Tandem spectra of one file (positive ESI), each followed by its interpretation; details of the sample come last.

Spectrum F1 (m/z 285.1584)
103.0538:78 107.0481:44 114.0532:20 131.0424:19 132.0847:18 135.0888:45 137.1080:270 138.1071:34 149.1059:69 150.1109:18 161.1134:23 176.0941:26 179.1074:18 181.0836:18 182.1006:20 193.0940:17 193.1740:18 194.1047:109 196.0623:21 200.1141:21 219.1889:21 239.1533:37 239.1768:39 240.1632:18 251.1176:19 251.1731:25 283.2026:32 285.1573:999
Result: Best ion formula, uncertain: C17H21N2O2+. Observed at 3.1 min.
Annotated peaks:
285.1573 C17H21N2O2+ (precursor)
251.1176 C16H15N2O+ (CH6O lost)
239.1533 C16H19N2+ (CH2O2 lost)
179.1074 C11H15O2+ (C6H6N2 lost)
149.1059 C9H13N2+ (C8H8O2 lost)
137.1080 C8H13N2+ (C9H8O2 lost)
114.0532 C5H8NO2+ (C12H13N lost)
107.0481 C7H7O+ (C10H14N2O lost)
103.0538 C8H7+ (C9H14N2O2 lost)
Structure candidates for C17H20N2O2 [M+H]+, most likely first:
tropicamide, CCN(Cc1ccncc1)C(=O)C(CO)c1ccccc1 (0.10)
not listed (0.90)

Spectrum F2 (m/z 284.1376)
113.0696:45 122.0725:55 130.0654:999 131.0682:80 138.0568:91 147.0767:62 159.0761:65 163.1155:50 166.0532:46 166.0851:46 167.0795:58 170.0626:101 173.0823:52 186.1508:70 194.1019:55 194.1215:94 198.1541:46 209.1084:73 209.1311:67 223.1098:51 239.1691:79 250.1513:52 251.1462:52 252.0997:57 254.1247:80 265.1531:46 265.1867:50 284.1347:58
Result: Likely formula C16H17N3O2 ([M+H]+, ion C16H18N3O2+). Observed at 3.2 min.
Annotated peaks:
209.1084 C14H13N2+ (C2H5NO2 lost)
167.0795 C8H11N2O2+ (C8H7N lost)
166.0851 C9H12NO2+ (C7H6N2 lost)
130.0654 C9H8N+ (C7H10N2O2 lost)
113.0696 C5H9N2O+ (C11H9NO lost)
Structure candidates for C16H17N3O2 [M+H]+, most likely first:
cyclo(L-Trp-L-Pro), O=C1NC(Cc2c[nH]c3ccccc23)C(=O)N2CCCC12 (0.39)
not listed (0.61)

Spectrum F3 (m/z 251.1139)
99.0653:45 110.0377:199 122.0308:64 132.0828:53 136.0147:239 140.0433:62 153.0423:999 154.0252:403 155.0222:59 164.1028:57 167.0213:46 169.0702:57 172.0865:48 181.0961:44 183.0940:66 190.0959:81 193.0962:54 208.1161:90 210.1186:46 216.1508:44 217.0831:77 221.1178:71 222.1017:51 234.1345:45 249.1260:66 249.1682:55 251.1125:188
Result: Likely formula C11H14N4O3 ([M+H]+, ion C11H15N4O3+). Observed at 2.4 min.
Annotated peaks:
251.1125 C11H15N4O3+ (precursor)
193.0962 C10H13N2O2+ (CH2N2O lost)
190.0959 C10H12N3O+ (CH3NO2 lost)
181.0961 C9H13N2O2+ (C2H2N2O lost)
172.0865 C10H10N3+ (CH5NO3 lost)
169.0702 C6H9N4O2+ (C5H6O lost)
167.0213 C5H3N4O3+ (C6H12 lost)
154.0252 C5H4N3O3+ (C6H11N lost)
140.0433 C5H6N3O2+ (C6H9NO lost)

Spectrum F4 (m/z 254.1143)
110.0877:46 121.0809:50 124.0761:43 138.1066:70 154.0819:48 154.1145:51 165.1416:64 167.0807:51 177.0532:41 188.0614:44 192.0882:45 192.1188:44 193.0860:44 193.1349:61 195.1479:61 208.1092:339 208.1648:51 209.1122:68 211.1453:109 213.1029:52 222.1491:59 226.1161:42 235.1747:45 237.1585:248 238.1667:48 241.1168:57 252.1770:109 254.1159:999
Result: Best ion formula, uncertain: C16H16NO2+. A better scan would help confirm this. Observed at 2.7 min.

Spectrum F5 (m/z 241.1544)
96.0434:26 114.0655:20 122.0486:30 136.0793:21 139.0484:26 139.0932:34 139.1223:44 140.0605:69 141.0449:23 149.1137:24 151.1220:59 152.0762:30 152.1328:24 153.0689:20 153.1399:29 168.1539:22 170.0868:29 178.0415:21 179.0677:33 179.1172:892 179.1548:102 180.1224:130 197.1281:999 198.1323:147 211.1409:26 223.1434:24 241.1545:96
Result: Likely formula C12H20N2O3 ([M+H]+, ion C12H21N2O3+). Observed at 2.7 min.
Annotated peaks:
241.1545 C12H21N2O3+ (precursor)
197.1281 C10H17N2O2+ (C2H4O lost)
179.1548 C11H19N2+ (CH2O3 lost)
179.1172 C10H15N2O+ (C2H6O2 lost)
151.1220 C9H15N2+ (C3H6O3 lost)
139.1223 C8H15N2+ (C4H6O3 lost)

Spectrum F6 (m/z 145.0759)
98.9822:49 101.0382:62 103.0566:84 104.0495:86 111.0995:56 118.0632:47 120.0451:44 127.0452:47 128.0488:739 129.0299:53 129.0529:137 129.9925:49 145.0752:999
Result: Losses from the precursor: NH3 to 128.0488. Tentative formulas, best first: C9H9N2+ (45% of fragment height). The first would be C9H8N2 as [M+H]+. If C9H9N2+: fragment formulas: 128.0488 C9H6N+, 118.0632 C8H8N+, 104.0495 C7H6N+, 101.0382 C8H5+. Observed at 2.8 min.

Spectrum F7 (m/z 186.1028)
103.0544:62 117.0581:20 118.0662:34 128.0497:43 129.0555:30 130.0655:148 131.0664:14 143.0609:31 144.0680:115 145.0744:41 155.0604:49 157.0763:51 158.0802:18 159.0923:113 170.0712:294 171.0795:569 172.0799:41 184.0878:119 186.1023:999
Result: Likely formula C11H11N3 ([M+H]+, ion C11H12N3+). Observed at 3.7 min.
Annotated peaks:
186.1023 C11H12N3+ (precursor)
170.0712 C10H8N3+ (CH4 lost)
159.0923 C10H11N2+ (HCN lost)
157.0763 C10H9N2+ (CH3N lost)
155.0604 C10H7N2+ (CH5N lost)
145.0744 C9H9N2+ (C2H3N lost)
143.0609 C9H7N2+ (C2H5N lost)
130.0655 C9H8N+ (C2H4N2 lost)
128.0497 C9H6N+ (C2H6N2 lost)
118.0662 C8H8N+ (C3H4N2 lost)
103.0544 C8H7+ (C3H5N3 lost)
Structure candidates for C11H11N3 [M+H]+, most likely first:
N-methyl-5-phenylpyrimidin-2-amine, CNc1ncc(-c2ccccc2)cn1 (0.38)
not listed (0.62)

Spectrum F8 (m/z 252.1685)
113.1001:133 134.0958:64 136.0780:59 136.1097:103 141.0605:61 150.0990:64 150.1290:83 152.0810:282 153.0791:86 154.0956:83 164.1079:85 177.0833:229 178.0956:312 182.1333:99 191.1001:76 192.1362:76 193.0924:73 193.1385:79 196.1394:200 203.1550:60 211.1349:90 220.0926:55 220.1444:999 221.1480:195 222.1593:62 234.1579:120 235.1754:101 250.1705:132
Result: Likely formula C13H21N3O2 ([M+H]+, ion C13H22N3O2+). A better scan would help confirm this. Observed at 3.4 min.
Annotated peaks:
234.1579 C13H20N3O+ (H2O lost)
222.1593 C12H20N3O+ (CH2O lost)
220.1444 C12H18N3O+ (CH4O lost)
192.1362 C12H18NO+ (CH4N2O lost)
178.0956 C9H12N3O+ (C4H10O lost)
164.1079 C10H14NO+ (C3H8N2O lost)
154.0956 C7H12N3O+ (C6H10O lost)
152.0810 C7H10N3O+ (C6H12O lost)
150.1290 C10H16N+ (C3H6N2O2 lost)
134.0958 C9H12N+ (C4H10N2O2 lost)

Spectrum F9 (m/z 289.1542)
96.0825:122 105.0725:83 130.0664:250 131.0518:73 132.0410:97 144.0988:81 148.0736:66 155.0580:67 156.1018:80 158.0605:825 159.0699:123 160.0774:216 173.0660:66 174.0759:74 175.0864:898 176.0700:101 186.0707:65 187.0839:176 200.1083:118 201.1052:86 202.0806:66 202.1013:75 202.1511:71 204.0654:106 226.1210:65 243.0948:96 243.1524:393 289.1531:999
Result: Best ion formula, uncertain: C16H21N2O3+. Observed at 3.2 min.
Annotated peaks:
289.1531 C16H21N2O3+ (precursor)
226.1210 C15H16NO+ (CH5NO2 lost)
204.0654 C11H10NO3+ (C5H11N lost)
200.1083 C13H14NO+ (C3H7NO2 lost)
187.0839 C11H11N2O+ (C5H10O2 lost)
176.0700 C10H10NO2+ (C6H11NO lost)
175.0864 C10H11N2O+ (C6H10O2 lost)
158.0605 C10H8NO+ (C6H13NO2 lost)
156.1018 C8H14NO2+ (C8H7NO lost)
148.0736 C9H10NO+ (C7H11NO2 lost)
130.0664 C9H8N+ (C7H13NO3 lost)

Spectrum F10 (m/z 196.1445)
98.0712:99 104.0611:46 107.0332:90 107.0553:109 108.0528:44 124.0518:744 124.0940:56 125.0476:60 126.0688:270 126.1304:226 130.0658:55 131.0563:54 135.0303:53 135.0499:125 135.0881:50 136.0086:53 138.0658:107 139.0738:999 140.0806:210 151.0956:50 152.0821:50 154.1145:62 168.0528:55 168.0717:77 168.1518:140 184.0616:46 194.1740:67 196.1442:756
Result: Likely formula C10H17N3O ([M+H]+, ion C10H18N3O+). A better scan would help confirm this. Observed at 3.4 min.
Annotated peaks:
196.1442 C10H18N3O+ (precursor)
152.0821 C7H10N3O+ (C3H8 lost)
140.0806 C6H10N3O+ (C4H8 lost)
138.0658 C6H8N3O+ (C4H10 lost)
124.0518 C5H6N3O+ (C5H12 lost)
98.0712 C4H8N3+ (C6H10O lost)
Structure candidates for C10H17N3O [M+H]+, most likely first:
CCCCCC=C1C(=O)NC(=N)N1C (in silico) (0.14)
4-[[methyl(pentyl)amino]methylidene]-1H-imidazol-5-one, CCCCCN(C)C=C1N=CNC1=O (0.05)
2-amino-4-methyl-5-(3-methylbutyl)-1H-pyrimidin-6-one, Cc1nc(N)[nH]c(=O)c1CCC(C)C (0.03)
not listed (0.78)

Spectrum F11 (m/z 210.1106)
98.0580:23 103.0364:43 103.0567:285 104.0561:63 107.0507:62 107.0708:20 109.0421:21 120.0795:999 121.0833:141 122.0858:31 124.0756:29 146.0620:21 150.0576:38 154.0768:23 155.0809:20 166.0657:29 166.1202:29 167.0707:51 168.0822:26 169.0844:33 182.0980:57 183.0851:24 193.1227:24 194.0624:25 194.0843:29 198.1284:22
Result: Best ion formula, uncertain: C11H16NO3+. This ion alone may not settle the call. Observed at 3.1 min.
Annotated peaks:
167.0707 C9H11O3+ (C2H5N lost)
120.0795 C8H10N+ (C3H6O3 lost)
107.0507 C7H7O+ (C4H9NO2 lost)

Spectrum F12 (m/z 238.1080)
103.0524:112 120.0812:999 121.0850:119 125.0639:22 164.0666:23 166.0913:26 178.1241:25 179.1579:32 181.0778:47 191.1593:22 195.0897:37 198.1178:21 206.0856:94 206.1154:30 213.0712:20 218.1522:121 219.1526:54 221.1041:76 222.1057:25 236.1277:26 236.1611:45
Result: Likely formula C12H15NO4 ([M+H]+, ion C12H16NO4+). A better scan would help confirm this. Observed at 3.0 min.
Annotated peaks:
120.0812 C8H10N+ (C4H6O4 lost)
103.0524 C8H7+ (C4H9NO4 lost)
Structure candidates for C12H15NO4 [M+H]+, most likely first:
N-lactoyl-phenylalanine, CC(O)C(=O)NC(Cc1ccccc1)C(=O)O (0.18)
not listed (0.82)

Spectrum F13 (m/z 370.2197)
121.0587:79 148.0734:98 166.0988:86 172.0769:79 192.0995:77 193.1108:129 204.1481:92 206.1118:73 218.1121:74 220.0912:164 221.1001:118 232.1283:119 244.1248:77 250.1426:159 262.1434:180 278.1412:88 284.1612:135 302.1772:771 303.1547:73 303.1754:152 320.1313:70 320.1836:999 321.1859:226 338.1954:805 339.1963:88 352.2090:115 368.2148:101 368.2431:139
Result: Losses from the precursor: H2O to 352.2090, CH4O to 338.1954. Tentative formulas, best first: C19H32NO6+ (76% of fragment height). Observed at 3.2 min.

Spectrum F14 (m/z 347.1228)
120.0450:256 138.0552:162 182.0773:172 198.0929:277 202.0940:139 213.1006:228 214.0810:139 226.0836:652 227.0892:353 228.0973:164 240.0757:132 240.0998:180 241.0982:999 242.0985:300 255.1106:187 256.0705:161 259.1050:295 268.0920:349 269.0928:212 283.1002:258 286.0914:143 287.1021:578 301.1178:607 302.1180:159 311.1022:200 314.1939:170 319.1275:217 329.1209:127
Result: Best ion formula, uncertain: C17H19N2O6+. Observed at 2.9 min.
Annotated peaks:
319.1275 C16H19N2O5+ (CO lost)
311.1022 C17H15N2O4+ (2 H2O lost)
301.1178 C16H17N2O4+ (CH2O2 lost)
287.1021 C15H15N2O4+ (C2H4O2 lost)
269.0928 C15H13N2O3+ (C2H6O3 lost)
259.1050 C14H15N2O3+ (C3H4O3 lost)
255.1106 C15H15N2O2+ (C2H4O4 lost)
241.0982 C14H13N2O2+ (C3H6O4 lost)
240.0998 C15H14NO2+ (C2H5NO4 lost)
227.0892 C11H15O5+ (C6H4N2O lost)
213.1006 C13H13N2O+ (C4H6O5 lost)
198.0929 C13H12NO+ (C4H7NO5 lost)
138.0552 C7H8NO2+
120.0450 C7H6NO+

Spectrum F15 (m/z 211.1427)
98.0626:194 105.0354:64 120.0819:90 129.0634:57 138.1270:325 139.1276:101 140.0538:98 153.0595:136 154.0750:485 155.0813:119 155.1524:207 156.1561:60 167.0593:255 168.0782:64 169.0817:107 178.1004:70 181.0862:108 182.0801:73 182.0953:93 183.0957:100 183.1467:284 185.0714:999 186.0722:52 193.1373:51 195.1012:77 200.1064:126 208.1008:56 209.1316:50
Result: Composition C11H19N2O2+; not identified further. A better scan would help confirm this. Observed at 2.7 min.

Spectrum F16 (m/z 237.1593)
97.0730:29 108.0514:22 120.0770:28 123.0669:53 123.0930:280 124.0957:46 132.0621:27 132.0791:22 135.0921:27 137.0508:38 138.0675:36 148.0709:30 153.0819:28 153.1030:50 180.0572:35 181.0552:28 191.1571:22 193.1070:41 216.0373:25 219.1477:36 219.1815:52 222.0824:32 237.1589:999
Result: Losses from the precursor: H2O to 219.1477. Tentative formulas, best first: C13H21N2O2+ (46% of fragment height). The first would be C13H20N2O2 as [M+H]+. If C13H21N2O2+: peaks explained: 219.1477 C13H19N2O+, 153.1030 C8H13N2O+, 135.0921 C8H11N2+, 132.0791 C9H10N+, 123.0930 C7H11N2+. Observed at 2.4 min.

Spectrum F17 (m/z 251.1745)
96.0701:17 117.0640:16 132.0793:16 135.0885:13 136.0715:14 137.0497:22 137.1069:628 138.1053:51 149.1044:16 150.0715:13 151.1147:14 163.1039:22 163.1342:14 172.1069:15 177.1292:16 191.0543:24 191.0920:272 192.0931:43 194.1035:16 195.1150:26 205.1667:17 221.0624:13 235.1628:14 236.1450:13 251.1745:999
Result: Best ion formula, uncertain: C14H23N2O2+. A better scan would help confirm this. Observed at 2.8 min.
Annotated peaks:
251.1745 C14H23N2O2+ (precursor)
137.1069 C8H13N2+ (C6H10O2 lost)

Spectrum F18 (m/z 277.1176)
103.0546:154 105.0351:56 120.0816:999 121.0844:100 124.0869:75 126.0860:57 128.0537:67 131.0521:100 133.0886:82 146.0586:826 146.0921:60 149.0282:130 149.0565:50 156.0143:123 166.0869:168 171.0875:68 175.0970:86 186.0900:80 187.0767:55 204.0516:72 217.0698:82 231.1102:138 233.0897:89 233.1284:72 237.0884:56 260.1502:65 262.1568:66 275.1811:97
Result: Likely formula C14H16N2O4 ([M+H]+, ion C14H17N2O4+). Class: Carboxylic acids and derivatives. Observed at 2.8 min.
Annotated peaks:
237.0884 C11H13N2O4+ (C3H4 lost)
233.1284 C13H17N2O2+ (CO2 lost)
233.0897 C12H13N2O3+ (C2H4O lost)
231.1102 C13H15N2O2+ (CH2O2 lost)
187.0767 C12H11O2+ (C2H6N2O2 lost)
186.0900 C12H12NO+ (C2H5NO3 lost)
166.0869 C9H12NO2+ (C5H5NO2 lost)
149.0565 C4H9N2O4+ (C10H8 lost)
146.0586 C9H8NO+ (C5H9NO3 lost)
120.0816 C8H10N+ (C6H7NO4 lost)
105.0351 C7H5O+ (C7H12N2O3 lost)
103.0546 C8H7+ (C6H10N2O4 lost)

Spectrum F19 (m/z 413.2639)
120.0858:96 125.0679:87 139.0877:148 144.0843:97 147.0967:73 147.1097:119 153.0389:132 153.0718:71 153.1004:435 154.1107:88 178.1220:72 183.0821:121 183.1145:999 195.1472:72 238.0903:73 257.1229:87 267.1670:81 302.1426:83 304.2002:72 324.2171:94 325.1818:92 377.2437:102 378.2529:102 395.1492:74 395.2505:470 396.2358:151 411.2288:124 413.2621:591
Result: Losses from the precursor: NH3 to 396.2358, H2O to 395.2505, 2 H2O to 377.2437. Observed at 3.1 min.

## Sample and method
Source given for the study: animalia
Mass spectrometer: maXis
Preparation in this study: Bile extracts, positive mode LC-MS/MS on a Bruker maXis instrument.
Material: bile
Method: positive mode LC-MS/MS, maXis
Title: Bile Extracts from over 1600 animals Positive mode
